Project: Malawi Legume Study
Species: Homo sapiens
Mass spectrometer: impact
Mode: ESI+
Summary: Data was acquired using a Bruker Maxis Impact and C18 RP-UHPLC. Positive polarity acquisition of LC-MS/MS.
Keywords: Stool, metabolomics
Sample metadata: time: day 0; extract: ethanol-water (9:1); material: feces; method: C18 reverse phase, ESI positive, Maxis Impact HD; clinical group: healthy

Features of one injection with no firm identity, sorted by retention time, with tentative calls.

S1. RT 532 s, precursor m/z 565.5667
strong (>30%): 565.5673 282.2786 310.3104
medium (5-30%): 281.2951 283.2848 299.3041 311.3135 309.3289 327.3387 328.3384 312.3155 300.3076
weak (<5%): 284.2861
[M+H]+ of C36H72N2O2; probably N-[2-(hexadecanoylamino)ethyl]octadecanamide, CCCCCCCCCCCCCCCCCC(=O)NCCNC(=O)CCCCCCCCCCCCCCC or a near isomer.
Assigned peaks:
  565.5673 C36H73N2O2+ (precursor)
  327.3387 C20H43N2O+
  310.3104 C20H40NO+
  299.3041 C18H39N2O+
  282.2786 C18H36NO+
  281.2951 C18H37N2+
Chance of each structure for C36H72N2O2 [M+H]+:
  N-[2-(hexadecanoylamino)ethyl]octadecanamide, CCCCCCCCCCCCCCCCCC(=O)NCCNC(=O)CCCCCCCCCCCCCCC (72%)
  none of these (28%)

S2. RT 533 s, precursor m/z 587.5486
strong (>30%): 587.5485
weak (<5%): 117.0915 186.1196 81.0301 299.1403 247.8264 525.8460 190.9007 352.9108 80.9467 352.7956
Best ion formula, uncertain: C36H72N2NaO2+. This ion alone may not settle the call.

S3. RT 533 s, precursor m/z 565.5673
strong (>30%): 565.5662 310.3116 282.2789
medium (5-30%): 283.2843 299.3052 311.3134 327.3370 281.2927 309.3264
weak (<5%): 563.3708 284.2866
[M+H]+ of C36H72N2O2; probably N-[2-(hexadecanoylamino)ethyl]octadecanamide, CCCCCCCCCCCCCCCCCC(=O)NCCNC(=O)CCCCCCCCCCCCCCC or a near isomer. Class: Fatty Acyls.
Assigned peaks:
  565.5662 C36H73N2O2+ (precursor)
  327.3370 C20H43N2O+
  310.3116 C20H40NO+
  309.3264 C20H41N2+
  299.3052 C18H39N2O+
  282.2789 C18H36NO+
Chance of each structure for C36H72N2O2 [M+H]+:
  N-[2-(hexadecanoylamino)ethyl]octadecanamide, CCCCCCCCCCCCCCCCCC(=O)NCCNC(=O)CCCCCCCCCCCCCCC (73%)
  none of these (27%)

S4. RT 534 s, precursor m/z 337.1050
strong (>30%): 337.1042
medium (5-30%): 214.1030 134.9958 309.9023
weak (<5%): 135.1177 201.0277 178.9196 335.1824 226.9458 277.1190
Best ion formula, uncertain: C18H18NaO5+. This scan alone may not settle the call.

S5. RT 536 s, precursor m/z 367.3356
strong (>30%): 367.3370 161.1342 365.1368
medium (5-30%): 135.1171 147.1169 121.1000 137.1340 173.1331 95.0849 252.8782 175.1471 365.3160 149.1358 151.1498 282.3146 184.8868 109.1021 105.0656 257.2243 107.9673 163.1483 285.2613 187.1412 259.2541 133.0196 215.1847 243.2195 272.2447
The ion is C27H43+. This scan alone may not settle the call.

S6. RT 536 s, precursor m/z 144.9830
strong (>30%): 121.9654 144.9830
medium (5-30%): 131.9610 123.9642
Likely inorganic or metal-containing ion.

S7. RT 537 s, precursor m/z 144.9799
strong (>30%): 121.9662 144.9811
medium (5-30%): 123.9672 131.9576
Likely inorganic or metal-containing ion.

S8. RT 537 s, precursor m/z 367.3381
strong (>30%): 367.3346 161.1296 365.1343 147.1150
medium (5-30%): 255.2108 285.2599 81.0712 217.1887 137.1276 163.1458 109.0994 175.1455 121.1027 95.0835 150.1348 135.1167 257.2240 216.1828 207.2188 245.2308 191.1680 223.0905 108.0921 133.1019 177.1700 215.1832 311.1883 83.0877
Best ion formula, uncertain: C27H43+. Some main peaks are unassigned, so the spectrum may be mixed.

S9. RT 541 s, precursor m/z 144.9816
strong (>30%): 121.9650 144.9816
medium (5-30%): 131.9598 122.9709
Likely inorganic or metal-containing ion.

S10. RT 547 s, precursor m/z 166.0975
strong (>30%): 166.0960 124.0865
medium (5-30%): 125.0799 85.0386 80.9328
Losses from the precursor: C2H2O to 124.0865. By mass alone: 124.0865 C6H10N3+. Tentative formulas, best first: C8H12N3O+, score 0.91. The first would be C8H11N3O as [M+H]+. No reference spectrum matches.

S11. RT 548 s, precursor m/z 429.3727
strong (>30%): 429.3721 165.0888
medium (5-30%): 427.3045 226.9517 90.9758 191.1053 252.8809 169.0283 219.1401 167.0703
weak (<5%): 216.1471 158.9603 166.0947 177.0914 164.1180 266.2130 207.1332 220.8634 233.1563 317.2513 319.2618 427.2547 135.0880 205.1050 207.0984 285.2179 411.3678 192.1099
The ion is C29H49O2+. This scan alone may not settle the call. Some main peaks are unassigned, so the spectrum may be mixed.

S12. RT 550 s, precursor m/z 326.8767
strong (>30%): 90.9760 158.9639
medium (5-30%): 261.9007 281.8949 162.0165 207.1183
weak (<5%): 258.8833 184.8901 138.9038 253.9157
Likely salt cluster ion: C2H4O4Cl2F3Na3K+.

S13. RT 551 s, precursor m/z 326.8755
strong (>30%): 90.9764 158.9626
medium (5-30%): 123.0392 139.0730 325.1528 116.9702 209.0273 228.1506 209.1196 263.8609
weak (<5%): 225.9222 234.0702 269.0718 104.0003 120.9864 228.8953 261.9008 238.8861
Likely salt cluster ion: C2H4O4Cl2F3Na3K+.

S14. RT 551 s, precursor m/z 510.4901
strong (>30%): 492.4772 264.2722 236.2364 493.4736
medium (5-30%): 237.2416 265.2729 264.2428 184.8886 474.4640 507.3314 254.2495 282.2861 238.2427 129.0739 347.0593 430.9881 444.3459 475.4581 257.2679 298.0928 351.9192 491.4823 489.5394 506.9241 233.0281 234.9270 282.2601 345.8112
C32H64NO3+; most likely C32H63NO3 as [M+H]+. No structure assigned. Some main peaks are unassigned, so the spectrum may be mixed.

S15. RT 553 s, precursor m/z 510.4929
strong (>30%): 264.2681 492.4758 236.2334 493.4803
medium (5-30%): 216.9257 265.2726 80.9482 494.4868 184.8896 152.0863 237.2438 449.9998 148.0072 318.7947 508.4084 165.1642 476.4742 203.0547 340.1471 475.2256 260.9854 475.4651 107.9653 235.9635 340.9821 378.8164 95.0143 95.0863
C32H64NO3+; most likely C32H63NO3 as [M+H]+. No structure assigned. This scan alone may not settle the call.
Assigned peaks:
  492.4758 C32H62NO2+
  264.2681 C18H34N+
  165.1642 C12H21+
  95.0863 C7H11+

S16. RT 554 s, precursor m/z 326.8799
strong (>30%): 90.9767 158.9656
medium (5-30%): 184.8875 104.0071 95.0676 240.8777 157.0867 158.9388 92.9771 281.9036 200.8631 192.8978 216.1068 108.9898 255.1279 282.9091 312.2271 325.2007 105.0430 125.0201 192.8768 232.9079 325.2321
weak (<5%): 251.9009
Likely salt cluster ion: C2H4O4Cl2F3Na3K+. This scan alone may not settle the call.

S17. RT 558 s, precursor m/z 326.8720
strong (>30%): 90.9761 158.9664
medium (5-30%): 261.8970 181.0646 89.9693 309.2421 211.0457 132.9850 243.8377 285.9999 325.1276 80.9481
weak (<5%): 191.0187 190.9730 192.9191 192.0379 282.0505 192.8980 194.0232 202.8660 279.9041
Likely inorganic or metal-containing ion.

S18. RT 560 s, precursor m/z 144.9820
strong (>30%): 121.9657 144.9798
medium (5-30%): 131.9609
Likely inorganic or metal-containing ion.

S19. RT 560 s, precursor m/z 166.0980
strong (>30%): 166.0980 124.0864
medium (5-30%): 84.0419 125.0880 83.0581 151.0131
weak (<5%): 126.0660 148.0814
C8H12N3O+; most likely C8H11N3O as [M+H]+. No structure assigned. This scan alone may not settle the call.
Assigned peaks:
  166.0980 C8H12N3O+ (precursor)
  126.0660 C5H8N3O+
  124.0864 C6H10N3+
